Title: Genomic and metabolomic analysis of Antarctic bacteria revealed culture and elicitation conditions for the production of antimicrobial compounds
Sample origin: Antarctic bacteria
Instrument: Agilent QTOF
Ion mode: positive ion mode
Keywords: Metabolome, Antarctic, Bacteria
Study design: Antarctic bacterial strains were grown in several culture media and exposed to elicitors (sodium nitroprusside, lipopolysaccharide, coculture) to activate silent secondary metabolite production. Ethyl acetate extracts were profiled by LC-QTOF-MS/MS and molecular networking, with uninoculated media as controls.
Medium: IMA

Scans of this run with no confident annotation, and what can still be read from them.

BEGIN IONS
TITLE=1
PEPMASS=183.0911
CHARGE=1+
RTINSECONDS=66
51.022 14 C4H3+
62.015 15
63.023 88 C5H3+
65.038 53 C5H5+
66.040 18
87.022 13
88.027 13
89.037 100 C7H5+ loss of C5H6N2
90.042 20
101.036 16
102.045 13
113.037 22 C9H5+ loss of C3H6N2
115.054 45 C9H7+ loss of C3H4N2
140.047 28
END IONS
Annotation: Tentatively Harman, Cc1nccc2c1[nH]c1ccccc12 (C12H10N2, [M+H]+). Confidence 0.53.
Ranked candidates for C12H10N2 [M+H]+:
- Harman, Cc1nccc2c1[nH]c1ccccc12 53%
- Marinoquinoline A, Cc1nc2ccccc2c2cc[nH]c12 3%
- something else 44%

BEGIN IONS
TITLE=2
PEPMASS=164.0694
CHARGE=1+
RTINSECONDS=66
51.021 31
53.038 48 C4H5+
63.022 90 C5H3+
64.027 42
65.037 100 C5H5+ loss of C4H5NO2
67.041 39
68.011 52
77.036 53
79.030 32
82.049 51
86.015 35
87.022 31
89.038 55 C7H5+ loss of C2H5NO2
113.036 44
END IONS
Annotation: C9H10NO2+; most likely C9H9NO2 as [M+H]+. No structure assigned. Confidence 0.81.

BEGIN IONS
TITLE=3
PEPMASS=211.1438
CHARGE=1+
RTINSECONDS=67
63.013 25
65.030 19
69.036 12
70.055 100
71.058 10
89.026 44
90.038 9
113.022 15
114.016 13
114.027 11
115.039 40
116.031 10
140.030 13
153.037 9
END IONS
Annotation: Tentative composition C11H19N2O2+. A better scan would help confirm this. Some main peaks are unassigned, so the spectrum may be mixed.

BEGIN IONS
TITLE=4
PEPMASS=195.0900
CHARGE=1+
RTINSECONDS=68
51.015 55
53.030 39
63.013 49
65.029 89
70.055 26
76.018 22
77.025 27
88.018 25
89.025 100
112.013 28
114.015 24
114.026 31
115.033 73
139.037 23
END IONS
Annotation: The ion is C13H11N2+. A better scan would help confirm this. Some main peaks are unassigned, so the spectrum may be mixed.

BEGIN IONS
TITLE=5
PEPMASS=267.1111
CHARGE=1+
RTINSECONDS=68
55.016 10
77.038 17 C6H5+
113.037 32 C9H5+
114.037 16
115.052 33
116.056 15
127.053 15 C10H7+
140.048 100 C10H6N+
141.052 20
166.053 10
167.059 26 C11H7N2+
168.067 15
205.076 18 C14H9N2+ loss of C2H6O2
206.077 12
END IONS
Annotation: Tentative composition C16H15N2O2+. This ion alone may not settle the call. Confidence 0.74.

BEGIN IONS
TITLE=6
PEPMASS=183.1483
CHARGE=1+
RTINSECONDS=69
50.015 22
51.021 45 C4H3+
63.022 100 C5H3+
65.038 74 C5H5+
68.051 31
70.064 81 C4H8N+
77.038 22 C6H5+
88.032 33
89.038 90 C7H5+ loss of C3H14N2O
93.060 19
102.042 19
127.052 31
128.058 24
139.041 19
END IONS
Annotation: C10H19N2O+; most likely C10H18N2O as [M+H]+. No structure assigned. A better scan would help confirm this. Confidence 0.75.

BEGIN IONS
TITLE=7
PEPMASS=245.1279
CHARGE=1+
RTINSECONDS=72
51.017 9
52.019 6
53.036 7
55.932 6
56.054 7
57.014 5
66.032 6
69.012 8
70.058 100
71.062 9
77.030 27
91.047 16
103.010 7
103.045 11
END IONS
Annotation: The ion is C14H17N2O2+. A better scan would help confirm this. Some main peaks are unassigned, so the spectrum may be mixed.

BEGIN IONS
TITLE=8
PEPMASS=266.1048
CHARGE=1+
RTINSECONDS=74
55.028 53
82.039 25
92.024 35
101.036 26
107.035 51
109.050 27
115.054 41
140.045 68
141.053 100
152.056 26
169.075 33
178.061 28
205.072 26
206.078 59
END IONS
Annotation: By mass alone: 55.028 C2H3N2+.

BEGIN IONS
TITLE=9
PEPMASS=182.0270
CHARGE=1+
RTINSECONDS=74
51.023 100 C4H3+
52.031 9
53.037 8
54.032 8
56.978 13 C2HS+
57.986 47
58.995 36 C2H3S+
65.039 9 C5H5+
75.018 14
77.037 11 C6H5+
83.986 6
84.076 7
86.005 11 C3H4NS+ loss of C5H4O2
94.066 8 C6H8N+ loss of C2O2S
END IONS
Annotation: Tentative composition C8H8NO2S+. A better scan would help confirm this. Confidence 0.73.

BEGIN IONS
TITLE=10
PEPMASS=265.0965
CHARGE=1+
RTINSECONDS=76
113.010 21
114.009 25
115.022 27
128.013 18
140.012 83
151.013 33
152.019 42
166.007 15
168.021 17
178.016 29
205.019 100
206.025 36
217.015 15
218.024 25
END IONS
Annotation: The ion is C16H13N2O2+. A better scan would help confirm this. Some main peaks are unassigned, so the spectrum may be mixed.

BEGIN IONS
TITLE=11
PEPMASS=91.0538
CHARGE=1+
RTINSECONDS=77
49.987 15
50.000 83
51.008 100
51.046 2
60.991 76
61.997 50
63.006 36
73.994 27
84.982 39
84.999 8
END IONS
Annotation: Tentative composition C7H7+. A better scan would help confirm this. Some main peaks are unassigned, so the spectrum may be mixed.

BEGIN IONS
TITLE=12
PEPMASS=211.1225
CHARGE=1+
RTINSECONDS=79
75.022 14
77.038 41 C6H5+
89.036 10
101.039 23 C8H5+
115.053 38 C9H7+ loss of C5H8N2
126.044 13
127.054 93 C10H7+ loss of C4H8N2
128.051 49
129.055 10
140.048 28 C10H6N+ loss of C4H9N
153.052 16
154.063 100
155.066 23
179.063 10
END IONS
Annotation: Tentative composition C14H15N2+. A better scan would help confirm this. Confidence 0.84.

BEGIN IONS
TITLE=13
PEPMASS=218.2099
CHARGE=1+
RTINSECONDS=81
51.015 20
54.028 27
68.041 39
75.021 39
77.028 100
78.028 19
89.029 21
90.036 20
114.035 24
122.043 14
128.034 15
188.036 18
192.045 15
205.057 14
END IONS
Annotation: Tentative composition C12H28NO2+. A better scan would help confirm this. Some main peaks are unassigned, so the spectrum may be mixed.

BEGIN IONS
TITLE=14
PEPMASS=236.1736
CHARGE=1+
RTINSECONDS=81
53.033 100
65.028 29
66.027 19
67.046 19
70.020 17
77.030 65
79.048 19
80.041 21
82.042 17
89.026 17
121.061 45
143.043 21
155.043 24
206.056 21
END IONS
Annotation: Tentative composition C13H22N3O+. A better scan would help confirm this. Some main peaks are unassigned, so the spectrum may be mixed.

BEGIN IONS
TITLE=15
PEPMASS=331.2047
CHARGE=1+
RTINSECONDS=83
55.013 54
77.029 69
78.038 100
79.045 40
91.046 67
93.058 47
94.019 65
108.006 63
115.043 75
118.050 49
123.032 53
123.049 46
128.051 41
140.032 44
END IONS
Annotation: No annotation.

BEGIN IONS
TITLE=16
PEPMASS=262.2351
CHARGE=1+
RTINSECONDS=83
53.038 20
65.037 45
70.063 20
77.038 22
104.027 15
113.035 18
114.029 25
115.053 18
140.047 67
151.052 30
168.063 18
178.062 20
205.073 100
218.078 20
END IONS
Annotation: Tentative composition C14H32NO3+. A better scan would help confirm this. Some main peaks are unassigned, so the spectrum may be mixed.

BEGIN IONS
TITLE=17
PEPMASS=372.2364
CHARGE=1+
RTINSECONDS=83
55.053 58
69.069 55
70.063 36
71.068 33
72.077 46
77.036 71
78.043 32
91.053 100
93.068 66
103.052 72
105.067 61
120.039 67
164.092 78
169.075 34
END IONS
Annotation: Tentative composition C19H34NO6+. Some main peaks are unassigned, so the spectrum may be mixed.

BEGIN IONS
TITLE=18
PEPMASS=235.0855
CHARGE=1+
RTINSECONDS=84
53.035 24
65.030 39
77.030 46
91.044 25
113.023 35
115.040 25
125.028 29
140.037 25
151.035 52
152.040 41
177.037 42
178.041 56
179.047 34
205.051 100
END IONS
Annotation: Tentative composition C15H11N2O+. A better scan would help confirm this. Some main peaks are unassigned, so the spectrum may be mixed.

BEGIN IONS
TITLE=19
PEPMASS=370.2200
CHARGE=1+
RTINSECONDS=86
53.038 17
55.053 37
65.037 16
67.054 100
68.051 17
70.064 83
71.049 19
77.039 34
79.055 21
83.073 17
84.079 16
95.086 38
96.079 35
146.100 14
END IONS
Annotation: By mass alone: 95.086 C7H11+, 84.079 C5H10N+, 79.055 C6H7+, 77.039 C6H5+, 70.064 C4H8N+, 68.051 C4H6N+, 67.054 C5H7+, 55.053 C4H7+. Possible markers: 84.079 (lysine or pipecolate immonium), 70.064 (proline immonium).

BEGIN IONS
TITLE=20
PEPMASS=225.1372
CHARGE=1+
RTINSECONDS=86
52.030 18
78.044 21
89.035 23
101.038 18 C8H5+
102.046 26
114.045 21
115.052 26 C9H7+
127.053 100 C10H7+ loss of C5H10N2
128.045 26
128.059 39
140.046 20
154.063 74 C11H8N+ loss of C4H9N
181.074 24 C12H9N2+ loss of C3H8
183.078 15
END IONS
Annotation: C15H17N2+; most likely C15H16N2 as [M+H]+. No structure assigned. A better scan would help confirm this. Confidence 0.79.
Ranked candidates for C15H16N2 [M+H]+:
- 1-butyl-9H-pyrido[3,4-b]indole, CCCCc1nccc2c1[nH]c1ccccc12 21%
- 1-(2-methylpropyl)-9H-pyrido[3,4-b]indole, CC(C)Cc1nccc2c1[nH]c1ccccc12 15%
- something else 64%

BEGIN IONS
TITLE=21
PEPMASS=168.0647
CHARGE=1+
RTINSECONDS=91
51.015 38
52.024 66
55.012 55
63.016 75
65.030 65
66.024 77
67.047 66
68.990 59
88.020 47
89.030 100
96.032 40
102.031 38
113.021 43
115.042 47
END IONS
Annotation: Tentative composition C8H10NO3+. A better scan would help confirm this. Some main peaks are unassigned, so the spectrum may be mixed.

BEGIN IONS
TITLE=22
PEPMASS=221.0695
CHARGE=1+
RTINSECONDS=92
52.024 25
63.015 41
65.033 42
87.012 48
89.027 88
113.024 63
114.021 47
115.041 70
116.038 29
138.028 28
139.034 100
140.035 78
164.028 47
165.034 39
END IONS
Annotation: The ion is C14H9N2O+. A better scan would help confirm this. Some main peaks are unassigned, so the spectrum may be mixed.

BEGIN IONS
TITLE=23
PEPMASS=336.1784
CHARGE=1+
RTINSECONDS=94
53.040 45
54.047 18
55.053 91 C4H7+
57.069 40 C4H9+
65.039 54 C5H5+
67.053 59 C5H7+
68.050 15 C4H6N+
69.070 27 C5H9+
80.047 18
81.056 30
96.043 100 C5H6NO+
97.026 15
103.055 17 C8H7+
109.056 21
END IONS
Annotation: Tentative composition C18H26NO5+. Confidence 0.59.
Ranked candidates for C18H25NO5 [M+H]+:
- Neotriangularine, CC=C(C)C(=O)OC1CCN2CC=C(COC(=O)C(=CC)CO)C12 20%
- CC(C)COC(=O)C1C2C=CC3(CN(CC4CCCO4)C(=O)C13)O2 3%
- something else 77%

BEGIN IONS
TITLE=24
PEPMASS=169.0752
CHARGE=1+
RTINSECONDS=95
51.023 23 C4H3+
62.015 30
63.023 100 C5H3+
65.037 42 C5H5+
74.013 9
75.022 17
87.022 9
88.029 13
89.037 74 C7H5+ loss of C4H4N2
113.038 11 C9H5+ loss of C2H4N2
114.047 33
115.052 31
140.048 26 C10H6N+ loss of CH3N
166.050 7
END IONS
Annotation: Tentatively Norharman, c1ccc2c(c1)[nH]c1cnccc12 (C11H8N2, [M+H]+). Confidence 0.52.
Ranked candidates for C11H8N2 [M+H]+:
- Norharman, c1ccc2c(c1)[nH]c1cnccc12 52%
- C1=Cc2c[nH]c3cccc(c23)C=N1 4%
- something else 44%

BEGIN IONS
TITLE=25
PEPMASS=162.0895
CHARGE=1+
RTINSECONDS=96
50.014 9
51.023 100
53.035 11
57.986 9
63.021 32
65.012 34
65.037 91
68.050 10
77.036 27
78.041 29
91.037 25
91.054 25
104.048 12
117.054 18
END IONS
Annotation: The ion is C10H12NO+. A better scan would help confirm this. Some main peaks are unassigned, so the spectrum may be mixed.

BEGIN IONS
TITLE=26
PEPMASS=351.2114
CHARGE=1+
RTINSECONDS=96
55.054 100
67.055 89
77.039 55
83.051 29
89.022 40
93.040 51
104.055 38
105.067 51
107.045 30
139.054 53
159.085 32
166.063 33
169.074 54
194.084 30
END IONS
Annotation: By mass alone: 89.022 C3H5O3+, 77.039 C6H5+, 67.055 C5H7+, 55.054 C4H7+. Ranked ion formulas (unconfirmed): C15H31N2O7+ 0.14.

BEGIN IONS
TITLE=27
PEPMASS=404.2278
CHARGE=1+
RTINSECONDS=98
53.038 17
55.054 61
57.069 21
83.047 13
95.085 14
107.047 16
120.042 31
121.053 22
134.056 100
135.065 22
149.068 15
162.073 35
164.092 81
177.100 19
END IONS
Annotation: By mass alone: 57.069 C4H9+, 55.054 C4H7+.

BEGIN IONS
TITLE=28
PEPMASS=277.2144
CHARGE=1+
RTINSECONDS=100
51.023 19 C4H3+
53.038 30 C4H5+
55.018 48 C3H3O+
55.053 100 C4H7+
65.037 36 C5H5+
67.053 57 C5H7+
68.055 16
77.037 68 C6H5+
79.053 40 C6H7+
91.050 37
102.046 17
140.050 17
168.067 20
171.021 17
END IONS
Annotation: C18H29O2+; most likely C18H28O2 as [M+H]+. No structure assigned. Confidence 0.87.

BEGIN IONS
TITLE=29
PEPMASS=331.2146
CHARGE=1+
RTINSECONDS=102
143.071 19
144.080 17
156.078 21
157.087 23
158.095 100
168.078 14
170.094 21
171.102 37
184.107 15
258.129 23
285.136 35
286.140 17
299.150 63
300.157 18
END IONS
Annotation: Tentatively CN1C(=CC2=[N+](C)c3ccccc3C2(C)C)C(C)(C)c2ccccc21 (C23H27N2, [M]+). Some main peaks are unassigned, so the spectrum may be mixed.
